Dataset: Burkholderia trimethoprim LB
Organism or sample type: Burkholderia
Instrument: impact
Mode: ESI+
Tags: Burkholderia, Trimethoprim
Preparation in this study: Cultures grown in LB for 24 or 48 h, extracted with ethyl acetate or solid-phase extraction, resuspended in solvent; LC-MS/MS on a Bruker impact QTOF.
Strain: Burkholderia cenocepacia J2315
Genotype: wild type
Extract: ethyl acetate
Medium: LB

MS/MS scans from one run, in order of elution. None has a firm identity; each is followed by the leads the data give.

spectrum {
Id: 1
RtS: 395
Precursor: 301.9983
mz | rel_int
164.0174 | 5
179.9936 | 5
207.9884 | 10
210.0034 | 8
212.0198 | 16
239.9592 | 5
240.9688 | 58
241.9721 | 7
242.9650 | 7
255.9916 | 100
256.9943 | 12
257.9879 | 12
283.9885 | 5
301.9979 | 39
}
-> Reads as metal adduct ion. Estimated probability 0.57.

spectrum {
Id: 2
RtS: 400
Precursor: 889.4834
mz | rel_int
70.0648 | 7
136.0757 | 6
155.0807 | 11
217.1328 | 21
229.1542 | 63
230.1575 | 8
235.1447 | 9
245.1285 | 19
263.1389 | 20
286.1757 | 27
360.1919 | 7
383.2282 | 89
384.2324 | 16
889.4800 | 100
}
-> [M+H]+ of C46H64N8O10; a weak lead is CCC(C)C(NC(=O)C1CCCN1C(=O)CNC(=O)C1CCCN1C(=O)C(Cc1ccccc1)NC(=O)C1CCCN1C(=O)C(Cc1ccc(O)cc1)NC(=O)C(N)C(C)C)C(=O)O or something close to it. Class: Carboxylic acids and derivatives. Estimated probability 0.51.
Fragment ions: 70.0648 C4H8N+; 136.0757 C8H10NO+; 155.0807 C7H11N2O2+; 217.1328 C13H17N2O+; 229.1542 C11H21N2O3+; 235.1447 C13H19N2O2+; 245.1285 C14H17N2O2+; 263.1389 C14H19N2O3+; 286.1757 C13H24N3O4+; 889.4800 precursor
Chance of each structure for C46H64N8O10 [M+H]+: CCC(C)C(NC(=O)C1CCCN1C(=O)CNC(=O)C1CCCN1C(=O)C(Cc1ccccc1)NC(=O)C1CCCN1C(=O)C(Cc1ccc(O)cc1)NC(=O)C(N)C(C)C)C(=O)O 0.38; something else 0.62

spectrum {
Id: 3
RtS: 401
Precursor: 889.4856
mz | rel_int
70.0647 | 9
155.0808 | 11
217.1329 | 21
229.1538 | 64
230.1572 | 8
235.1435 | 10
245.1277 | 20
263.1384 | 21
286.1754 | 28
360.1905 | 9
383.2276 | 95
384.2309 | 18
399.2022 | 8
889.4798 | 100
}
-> [M+H]+ of C46H64N8O10; a weak lead is CCC(C)C(NC(=O)C1CCCN1C(=O)CNC(=O)C1CCCN1C(=O)C(Cc1ccccc1)NC(=O)C1CCCN1C(=O)C(Cc1ccc(O)cc1)NC(=O)C(N)C(C)C)C(=O)O or something close to it. Class: Carboxylic acids and derivatives. Estimated probability 0.51.
Fragment ions: 70.0647 C4H8N+; 155.0808 C7H11N2O2+; 217.1329 C13H17N2O+; 229.1538 C11H21N2O3+; 235.1435 C13H19N2O2+; 245.1277 C14H17N2O2+; 263.1384 C14H19N2O3+; 286.1754 C13H24N3O4+; 889.4798 precursor
Chance of each structure for C46H64N8O10 [M+H]+: CCC(C)C(NC(=O)C1CCCN1C(=O)CNC(=O)C1CCCN1C(=O)C(Cc1ccccc1)NC(=O)C1CCCN1C(=O)C(Cc1ccc(O)cc1)NC(=O)C(N)C(C)C)C(=O)O 0.38; something else 0.62

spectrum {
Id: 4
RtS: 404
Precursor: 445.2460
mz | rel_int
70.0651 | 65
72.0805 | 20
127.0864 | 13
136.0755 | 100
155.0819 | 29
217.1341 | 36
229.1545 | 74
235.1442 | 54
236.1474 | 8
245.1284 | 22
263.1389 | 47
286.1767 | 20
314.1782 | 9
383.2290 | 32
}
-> By mass alone: 155.0819 C7H11N2O2+, 136.0755 C8H10NO+, 127.0864 C6H11N2O+, 72.0805 C4H10N+, 70.0651 C4H8N+. Commonly read as 136.0755 (tyrosine immonium), 70.0651 (proline immonium), though other structures fit. Candidate ion formulas, none certain: C23H33N4O5+ (97% of fragment height). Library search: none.

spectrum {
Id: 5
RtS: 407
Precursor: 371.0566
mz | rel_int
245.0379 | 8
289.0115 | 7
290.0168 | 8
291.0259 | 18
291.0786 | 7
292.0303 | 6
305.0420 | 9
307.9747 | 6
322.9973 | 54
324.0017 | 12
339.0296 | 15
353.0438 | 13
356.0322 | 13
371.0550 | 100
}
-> Tentative composition C16H17Cl2N2O4+. This ion alone may not settle the call. Estimated probability 0.63.
Fragment ions: 291.0786 C16H16ClO3+ loss of HClN2O; 322.9973 C14H9Cl2N2O3+ loss of C2H8O; 339.0296 C15H13Cl2N2O3+ loss of CH4O; 356.0322 C15H14Cl2N2O4+•; 371.0550 precursor

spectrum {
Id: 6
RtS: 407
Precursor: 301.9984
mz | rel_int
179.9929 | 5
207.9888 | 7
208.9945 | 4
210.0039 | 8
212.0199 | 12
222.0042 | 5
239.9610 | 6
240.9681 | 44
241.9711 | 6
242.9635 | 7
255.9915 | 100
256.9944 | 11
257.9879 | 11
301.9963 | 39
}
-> Reads as metal adduct ion. Estimated probability 0.57.

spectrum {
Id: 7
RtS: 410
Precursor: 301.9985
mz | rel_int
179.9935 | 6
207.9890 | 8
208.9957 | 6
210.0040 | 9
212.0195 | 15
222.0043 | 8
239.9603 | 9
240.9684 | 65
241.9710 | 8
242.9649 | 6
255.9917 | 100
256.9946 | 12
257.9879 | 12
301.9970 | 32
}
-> Reads as metal adduct ion. Estimated probability 0.57.

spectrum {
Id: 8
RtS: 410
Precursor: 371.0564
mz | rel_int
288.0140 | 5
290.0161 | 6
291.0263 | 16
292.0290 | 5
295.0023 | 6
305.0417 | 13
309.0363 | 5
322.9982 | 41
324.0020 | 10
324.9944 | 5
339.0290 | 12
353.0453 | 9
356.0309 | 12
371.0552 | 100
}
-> Mass differences fit H2O to 353.0453, CH4O to 339.0290. No formula scored well. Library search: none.

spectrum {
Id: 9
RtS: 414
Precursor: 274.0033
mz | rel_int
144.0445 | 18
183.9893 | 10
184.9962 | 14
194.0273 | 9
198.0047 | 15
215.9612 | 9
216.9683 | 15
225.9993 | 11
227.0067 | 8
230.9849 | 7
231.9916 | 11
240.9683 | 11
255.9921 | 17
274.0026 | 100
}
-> [M+H]+ of C10H11NO2S3, probably 7-hydroxy-5,8-bis(methylsulanyl)-4H-1,4-benzothiazin-3-one, CSc1cc(O)c(SC)c2c1NC(=O)CS2. Estimated probability 0.71.
Fragment ions: 144.0445 C9H6NO+ loss of CH6OS3; 183.9893 C7H6NOS2+ loss of C3H6OS; 184.9962 C7H7NOS2+•; 194.0273 C9H8NO2S+ loss of CH4S2; 198.0047 C8H8NOS2+ loss of C2H4OS; 215.9612 C7H6NOS3+ loss of C3H6O; 216.9683 C7H7NOS3+•; 225.9993 C9H8NO2S2+ loss of CH4S; 227.0067 C9H9NO2S2+•; 230.9849 C8H9NOS3+•; 231.9916 C8H10NOS3+ loss of C2H2O; 240.9683 C9H7NOS3+•; 255.9921 C10H10NOS3+ loss of H2O; 274.0026 precursor
Chance of each structure for C10H11NO2S3 [M+H]+: 7-hydroxy-5,8-bis(methylsulanyl)-4H-1,4-benzothiazin-3-one, CSc1cc(O)c(SC)c2c1NC(=O)CS2 0.71; something else 0.29

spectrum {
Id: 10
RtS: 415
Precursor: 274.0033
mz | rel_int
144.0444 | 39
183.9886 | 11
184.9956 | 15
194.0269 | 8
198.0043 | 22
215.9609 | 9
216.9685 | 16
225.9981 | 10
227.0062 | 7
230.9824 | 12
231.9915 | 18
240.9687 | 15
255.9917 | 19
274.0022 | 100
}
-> [M+H]+ of C10H11NO2S3, probably 7-hydroxy-5,8-bis(methylsulanyl)-4H-1,4-benzothiazin-3-one, CSc1cc(O)c(SC)c2c1NC(=O)CS2. Estimated probability 0.70.
Fragment ions: 144.0444 C9H6NO+ loss of CH6OS3; 183.9886 C7H6NOS2+ loss of C3H6OS; 184.9956 C7H7NOS2+•; 194.0269 C9H8NO2S+ loss of CH4S2; 198.0043 C8H8NOS2+ loss of C2H4OS; 215.9609 C7H6NOS3+ loss of C3H6O; 216.9685 C7H7NOS3+•; 225.9981 C9H8NO2S2+ loss of CH4S; 227.0062 C9H9NO2S2+•; 231.9915 C8H10NOS3+ loss of C2H2O; 240.9687 C9H7NOS3+•; 255.9917 C10H10NOS3+ loss of H2O; 274.0022 precursor
Chance of each structure for C10H11NO2S3 [M+H]+: 7-hydroxy-5,8-bis(methylsulanyl)-4H-1,4-benzothiazin-3-one, CSc1cc(O)c(SC)c2c1NC(=O)CS2 0.70; something else 0.30

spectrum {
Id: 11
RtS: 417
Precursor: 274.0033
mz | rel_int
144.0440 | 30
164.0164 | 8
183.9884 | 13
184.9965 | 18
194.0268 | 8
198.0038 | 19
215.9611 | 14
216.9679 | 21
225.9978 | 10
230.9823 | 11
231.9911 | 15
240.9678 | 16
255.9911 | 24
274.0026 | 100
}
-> [M+H]+ of C10H11NO2S3, probably 7-hydroxy-5,8-bis(methylsulanyl)-4H-1,4-benzothiazin-3-one, CSc1cc(O)c(SC)c2c1NC(=O)CS2. Estimated probability 0.70.
Fragment ions: 144.0440 C9H6NO+ loss of CH6OS3; 164.0164 C8H6NOS+ loss of C2H6OS2; 183.9884 C7H6NOS2+ loss of C3H6OS; 184.9965 C7H7NOS2+•; 194.0268 C9H8NO2S+ loss of CH4S2; 198.0038 C8H8NOS2+ loss of C2H4OS; 215.9611 C7H6NOS3+ loss of C3H6O; 216.9679 C7H7NOS3+•; 231.9911 C8H10NOS3+ loss of C2H2O; 240.9678 C9H7NOS3+•; 255.9911 C10H10NOS3+ loss of H2O; 274.0026 precursor
Chance of each structure for C10H11NO2S3 [M+H]+: 7-hydroxy-5,8-bis(methylsulanyl)-4H-1,4-benzothiazin-3-one, CSc1cc(O)c(SC)c2c1NC(=O)CS2 0.70; something else 0.30

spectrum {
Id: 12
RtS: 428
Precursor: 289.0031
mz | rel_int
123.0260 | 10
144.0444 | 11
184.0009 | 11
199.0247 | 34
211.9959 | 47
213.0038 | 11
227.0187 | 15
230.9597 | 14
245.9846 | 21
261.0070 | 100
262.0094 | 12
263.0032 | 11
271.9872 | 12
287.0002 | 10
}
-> Ion C11H13O3S3+, likely [M+H]+ of C11H12O3S3; structure open. Estimated probability 0.83.
Fragment ions: 123.0260 C7H7S+ loss of C4H6O3S2; 184.0009 C8H8OS2+•; 199.0247 C9H11OS2+ loss of C2H2O2S; 211.9959 C9H8O2S2+•; 213.0038 C9H9O2S2+ loss of C2H4OS; 227.0187 C10H11O2S2+ loss of CH2OS; 230.9597 C8H7O2S3+ loss of C3H6O; 261.0070 C10H13O2S3+ loss of CO
Chance of each structure for C11H14O4S3 [M+H-H2O]+: CSc1c(O)c(SC)c(SC)c(O)c1CC(=O)O 0.11; something else 0.89

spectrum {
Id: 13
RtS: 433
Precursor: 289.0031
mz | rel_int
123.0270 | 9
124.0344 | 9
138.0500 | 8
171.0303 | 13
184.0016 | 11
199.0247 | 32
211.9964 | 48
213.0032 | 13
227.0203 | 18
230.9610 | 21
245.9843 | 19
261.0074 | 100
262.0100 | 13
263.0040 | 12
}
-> Ion C11H13O3S3+, likely [M+H]+ of C11H12O3S3; structure open. Estimated probability 0.84.
Fragment ions: 123.0270 C7H7S+ loss of C4H6O3S2; 171.0303 C8H11S2+ loss of C3H2O3S; 184.0016 C8H8OS2+•; 199.0247 C9H11OS2+ loss of C2H2O2S; 211.9964 C9H8O2S2+•; 213.0032 C9H9O2S2+ loss of C2H4OS; 227.0203 C10H11O2S2+ loss of CH2OS; 230.9610 C8H7O2S3+ loss of C3H6O; 245.9843 C9H10O2S3+•; 261.0074 C10H13O2S3+ loss of CO
Chance of each structure for C11H14O4S3 [M+H-H2O]+: CSc1c(O)c(SC)c(SC)c(O)c1CC(=O)O 0.11; something else 0.89

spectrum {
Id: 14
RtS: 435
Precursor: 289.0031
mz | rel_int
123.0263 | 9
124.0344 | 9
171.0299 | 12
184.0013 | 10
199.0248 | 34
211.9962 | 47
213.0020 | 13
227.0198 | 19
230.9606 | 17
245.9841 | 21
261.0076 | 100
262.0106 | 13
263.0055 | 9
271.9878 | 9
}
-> Ion C11H13O3S3+, likely [M+H]+ of C11H12O3S3; structure open. Estimated probability 0.84.
Fragment ions: 123.0263 C7H7S+ loss of C4H6O3S2; 171.0299 C8H11S2+ loss of C3H2O3S; 199.0248 C9H11OS2+ loss of C2H2O2S; 211.9962 C9H8O2S2+•; 227.0198 C10H11O2S2+ loss of CH2OS; 230.9606 C8H7O2S3+ loss of C3H6O; 245.9841 C9H10O2S3+•; 261.0076 C10H13O2S3+ loss of CO
Chance of each structure for C11H14O4S3 [M+H-H2O]+: CSc1c(O)c(SC)c(SC)c(O)c1CC(=O)O 0.11; something else 0.89

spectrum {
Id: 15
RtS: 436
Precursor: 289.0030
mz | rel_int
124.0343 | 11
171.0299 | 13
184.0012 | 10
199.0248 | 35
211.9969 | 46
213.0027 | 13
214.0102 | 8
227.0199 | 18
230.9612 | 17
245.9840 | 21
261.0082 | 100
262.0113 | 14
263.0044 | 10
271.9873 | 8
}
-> Ion C11H13O3S3+, likely [M+H]+ of C11H12O3S3; structure open.

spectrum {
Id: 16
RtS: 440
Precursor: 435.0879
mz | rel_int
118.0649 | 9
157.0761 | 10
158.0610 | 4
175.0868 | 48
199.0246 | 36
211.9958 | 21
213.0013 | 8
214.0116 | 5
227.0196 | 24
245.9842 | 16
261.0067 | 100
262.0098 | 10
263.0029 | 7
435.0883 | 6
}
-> By mass alone: 157.0761 C10H9N2+, 118.0649 C8H8N+. No formula scored well. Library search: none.

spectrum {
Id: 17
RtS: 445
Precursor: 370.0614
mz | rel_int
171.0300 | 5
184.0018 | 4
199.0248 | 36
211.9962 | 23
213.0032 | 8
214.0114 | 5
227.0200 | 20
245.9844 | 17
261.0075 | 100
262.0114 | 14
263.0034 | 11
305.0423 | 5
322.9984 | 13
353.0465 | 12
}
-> No formula scored well. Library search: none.

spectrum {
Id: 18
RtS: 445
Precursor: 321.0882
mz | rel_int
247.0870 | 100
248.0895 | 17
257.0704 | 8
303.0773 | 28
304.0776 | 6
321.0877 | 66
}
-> Ion C18H13N2O4+, likely [M+H]+ of C18H12N2O4; structure open. Estimated probability 0.73.
Fragment ions: 247.0870 C16H11N2O+ loss of C2H2O3; 257.0704 C17H9N2O+ loss of CH2O2 + H2O; 321.0877 precursor

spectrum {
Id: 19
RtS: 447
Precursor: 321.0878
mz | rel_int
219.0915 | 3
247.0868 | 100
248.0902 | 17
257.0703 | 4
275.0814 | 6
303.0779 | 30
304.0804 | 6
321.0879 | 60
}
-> Ion C18H13N2O4+, likely [M+H]+ of C18H12N2O4; structure open. Estimated probability 0.73.
Fragment ions: 247.0868 C16H11N2O+ loss of C2H2O3; 275.0814 C17H11N2O2+ loss of CH2O2; 321.0879 precursor

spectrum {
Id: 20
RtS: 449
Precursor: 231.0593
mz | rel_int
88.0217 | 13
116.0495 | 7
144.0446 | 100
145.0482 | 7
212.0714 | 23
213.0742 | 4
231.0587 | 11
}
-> Tentatively 3-(4,5-dihydro-1,3-thiazole-2-carbonyl)-1H-indole, O=C(C1=NCCS1)c1c[nH]c2ccccc12 (C12H10N2OS, [M+H]+). Estimated probability 0.55.
Fragment ions: 88.0217 C3H6NS+ loss of C9H5NO; 116.0495 C8H6N+ loss of C4H5NOS; 144.0446 C9H6NO+ loss of C3H5NS; 231.0587 precursor
Chance of each structure for C12H10N2OS [M+H]+: 3-(4,5-dihydro-1,3-thiazole-2-carbonyl)-1H-indole, O=C(C1=NCCS1)c1c[nH]c2ccccc12 0.55; something else 0.45

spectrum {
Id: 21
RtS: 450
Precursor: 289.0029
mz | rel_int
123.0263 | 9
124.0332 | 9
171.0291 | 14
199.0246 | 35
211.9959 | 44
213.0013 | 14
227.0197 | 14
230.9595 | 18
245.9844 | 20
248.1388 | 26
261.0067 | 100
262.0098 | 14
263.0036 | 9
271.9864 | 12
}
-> Ion C11H13O3S3+, likely [M+H]+ of C11H12O3S3; structure open. Estimated probability 0.83.
Fragment ions: 123.0263 C7H7S+ loss of C4H6O3S2; 171.0291 C8H11S2+ loss of C3H2O3S; 199.0246 C9H11OS2+ loss of C2H2O2S; 211.9959 C9H8O2S2+•; 227.0197 C10H11O2S2+ loss of CH2OS; 230.9595 C8H7O2S3+ loss of C3H6O; 245.9844 C9H10O2S3+•; 261.0067 C10H13O2S3+ loss of CO
Chance of each structure for C11H14O4S3 [M+H-H2O]+: CSc1c(O)c(SC)c(SC)c(O)c1CC(=O)O 0.11; something else 0.89

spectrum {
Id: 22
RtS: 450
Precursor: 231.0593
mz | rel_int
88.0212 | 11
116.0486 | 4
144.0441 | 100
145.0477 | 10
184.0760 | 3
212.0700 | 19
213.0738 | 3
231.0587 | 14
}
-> Tentatively 3-(4,5-dihydro-1,3-thiazole-2-carbonyl)-1H-indole, O=C(C1=NCCS1)c1c[nH]c2ccccc12 (C12H10N2OS, [M+H]+). Class: Indoles and derivatives. Estimated probability 0.55.
Fragment ions: 88.0212 C3H6NS+ loss of C9H5NO; 116.0486 C8H6N+ loss of C4H5NOS; 144.0441 C9H6NO+ loss of C3H5NS; 231.0587 precursor
Chance of each structure for C12H10N2OS [M+H]+: 3-(4,5-dihydro-1,3-thiazole-2-carbonyl)-1H-indole, O=C(C1=NCCS1)c1c[nH]c2ccccc12 0.55; something else 0.45

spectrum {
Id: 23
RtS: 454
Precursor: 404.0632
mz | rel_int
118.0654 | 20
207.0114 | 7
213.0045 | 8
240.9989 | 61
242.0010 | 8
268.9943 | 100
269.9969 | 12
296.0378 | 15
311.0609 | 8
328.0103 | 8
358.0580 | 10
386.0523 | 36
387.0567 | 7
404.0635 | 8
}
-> Tentative composition C19H18NO5S2+. Estimated probability 0.66.
Fragment ions: 118.0654 C8H8N+; 207.0114 C10H7O3S+ loss of C9H11NO2S; 213.0045 C9H9O2S2+ loss of C10H9NO3; 240.9989 C10H9O3S2+ loss of C9H9NO2; 268.9943 C11H9O4S2+ loss of C8H9NO; 296.0378 C16H10NO3S+ loss of C3H8O2S; 328.0103 C16H10NO3S2+ loss of C3H8O2; 386.0523 C19H16NO4S2+ loss of H2O; 404.0635 precursor

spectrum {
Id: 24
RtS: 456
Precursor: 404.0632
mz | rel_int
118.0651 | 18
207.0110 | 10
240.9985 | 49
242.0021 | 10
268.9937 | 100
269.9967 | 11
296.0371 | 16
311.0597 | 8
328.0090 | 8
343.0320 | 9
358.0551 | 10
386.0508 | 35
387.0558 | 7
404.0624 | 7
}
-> Tentative composition C19H18NO5S2+. Estimated probability 0.66.
Fragment ions: 118.0651 C8H8N+; 207.0110 C10H7O3S+ loss of C9H11NO2S; 240.9985 C10H9O3S2+ loss of C9H9NO2; 268.9937 C11H9O4S2+ loss of C8H9NO; 296.0371 C16H10NO3S+ loss of C3H8O2S; 328.0090 C16H10NO3S2+ loss of C3H8O2; 386.0508 C19H16NO4S2+ loss of H2O; 404.0624 precursor

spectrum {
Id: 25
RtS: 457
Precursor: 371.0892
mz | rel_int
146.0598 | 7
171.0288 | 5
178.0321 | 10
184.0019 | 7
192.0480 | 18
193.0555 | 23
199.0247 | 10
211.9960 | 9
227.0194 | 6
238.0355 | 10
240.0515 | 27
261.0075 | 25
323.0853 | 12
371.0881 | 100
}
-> Mass differences fit CH4S to 323.0853. By mass alone: 171.0288 C7H7O5+. No formula scored well. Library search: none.

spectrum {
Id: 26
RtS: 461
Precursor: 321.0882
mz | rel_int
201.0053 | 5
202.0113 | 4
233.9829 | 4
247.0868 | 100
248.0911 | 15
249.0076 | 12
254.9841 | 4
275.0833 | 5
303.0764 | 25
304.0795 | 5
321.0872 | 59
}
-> Mass differences fit H2O to 303.0764, C2H2O3 to 247.0868. No formula scored well. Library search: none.

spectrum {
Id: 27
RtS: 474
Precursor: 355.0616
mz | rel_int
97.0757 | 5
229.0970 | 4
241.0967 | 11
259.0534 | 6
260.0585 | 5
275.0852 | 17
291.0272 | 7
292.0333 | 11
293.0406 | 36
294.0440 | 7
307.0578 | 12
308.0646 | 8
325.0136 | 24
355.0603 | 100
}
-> Ion C15H19N2O2S3+, likely [M+H]+ of C15H18N2O2S3; structure open. Estimated probability 0.75.
Fragment ions: 97.0757 C5H9N2+; 259.0534 C13H11N2O2S+ loss of C2H8S2; 275.0852 C14H15N2O2S+ loss of CH4S2; 292.0333 C13H12N2O2S2+•; 293.0406 C13H13N2O2S2+ loss of C2H6S; 307.0578 C14H15N2O2S2+ loss of CH4S; 308.0646 C14H16N2O2S2+•; 325.0136 C13H13N2O2S3+ loss of C2H6; 355.0603 precursor

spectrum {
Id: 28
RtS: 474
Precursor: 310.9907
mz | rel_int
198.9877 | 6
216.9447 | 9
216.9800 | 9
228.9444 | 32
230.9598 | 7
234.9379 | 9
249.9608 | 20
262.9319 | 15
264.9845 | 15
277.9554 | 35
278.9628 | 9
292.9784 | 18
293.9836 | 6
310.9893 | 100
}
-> Reads as inorganic or metal-containing ion. Estimated probability 0.80.

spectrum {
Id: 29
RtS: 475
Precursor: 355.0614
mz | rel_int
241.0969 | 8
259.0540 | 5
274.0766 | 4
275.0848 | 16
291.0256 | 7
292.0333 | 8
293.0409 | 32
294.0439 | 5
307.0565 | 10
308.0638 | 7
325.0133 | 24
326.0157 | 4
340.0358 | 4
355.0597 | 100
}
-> Ion C15H19N2O2S3+, likely [M+H]+ of C15H18N2O2S3; structure open. Estimated probability 0.75.
Fragment ions: 259.0540 C13H11N2O2S+ loss of C2H8S2; 274.0766 C14H14N2O2S+•; 275.0848 C14H15N2O2S+ loss of CH4S2; 291.0256 C13H11N2O2S2+ loss of C2H8S; 292.0333 C13H12N2O2S2+•; 293.0409 C13H13N2O2S2+ loss of C2H6S; 307.0565 C14H15N2O2S2+ loss of CH4S; 308.0638 C14H16N2O2S2+•; 325.0133 C13H13N2O2S3+ loss of C2H6; 340.0358 C14H16N2O2S3+•; 355.0597 precursor
